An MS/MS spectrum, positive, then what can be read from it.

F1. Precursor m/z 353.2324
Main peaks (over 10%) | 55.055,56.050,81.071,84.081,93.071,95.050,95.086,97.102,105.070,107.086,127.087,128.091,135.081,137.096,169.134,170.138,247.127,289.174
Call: Small ions: 169.134 C9H17N2O+, 137.096 C9H13O+, 135.081 C9H11O+, 127.087 C6H11N2O+, 107.086 C8H11+, 105.070 C8H9+, 97.102 C7H13+, 95.086 C7H11+, 95.050 C6H7O+, 93.071 C7H9+, 84.081 C5H10N+. Often a marker: 84.081 (lysine or pipecolate immonium); isomers are possible. Energy setting: 27.5.

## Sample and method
Organism listed for the study: Artocarpus heterophyllus
Mass spectrometer: Q Exactive
Dataset: Reference metabolome of Artocarpus heterophyllus, several tissues, redundant spectra removed
